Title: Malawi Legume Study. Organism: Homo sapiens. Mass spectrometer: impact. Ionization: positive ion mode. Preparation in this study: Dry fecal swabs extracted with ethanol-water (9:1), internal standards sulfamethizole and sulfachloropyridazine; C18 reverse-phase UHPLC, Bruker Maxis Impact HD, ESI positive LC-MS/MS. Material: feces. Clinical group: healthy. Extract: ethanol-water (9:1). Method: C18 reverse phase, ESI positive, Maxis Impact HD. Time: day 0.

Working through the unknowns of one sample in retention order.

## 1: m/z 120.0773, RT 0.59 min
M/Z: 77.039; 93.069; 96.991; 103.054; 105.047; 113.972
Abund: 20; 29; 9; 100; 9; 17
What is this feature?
Unknown.

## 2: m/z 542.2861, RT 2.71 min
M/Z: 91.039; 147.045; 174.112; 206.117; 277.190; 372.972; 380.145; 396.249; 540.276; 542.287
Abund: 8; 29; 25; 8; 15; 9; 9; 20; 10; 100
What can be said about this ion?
Low-mass fragments fit 91.039 C3H7O3+.

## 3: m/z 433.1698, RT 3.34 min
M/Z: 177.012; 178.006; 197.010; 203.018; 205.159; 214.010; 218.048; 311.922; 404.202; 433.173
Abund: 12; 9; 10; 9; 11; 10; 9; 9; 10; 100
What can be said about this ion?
Ion formula probably C23H26N2NaO5+. This ion alone may not settle the call.

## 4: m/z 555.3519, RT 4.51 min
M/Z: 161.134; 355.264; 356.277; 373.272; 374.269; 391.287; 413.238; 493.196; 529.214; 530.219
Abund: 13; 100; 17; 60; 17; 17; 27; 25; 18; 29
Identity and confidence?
Ion formula probably C30H51O9+. This scan alone may not settle the call. Some main peaks are unassigned, so the spectrum may be mixed.

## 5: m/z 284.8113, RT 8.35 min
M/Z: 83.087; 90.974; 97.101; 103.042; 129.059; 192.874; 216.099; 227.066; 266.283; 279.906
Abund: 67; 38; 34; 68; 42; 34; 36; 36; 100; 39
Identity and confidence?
Low-mass fragments fit 83.087 C6H11+.

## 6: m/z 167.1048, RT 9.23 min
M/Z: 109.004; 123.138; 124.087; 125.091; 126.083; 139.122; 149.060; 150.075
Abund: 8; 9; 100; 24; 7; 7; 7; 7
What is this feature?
Unknown.
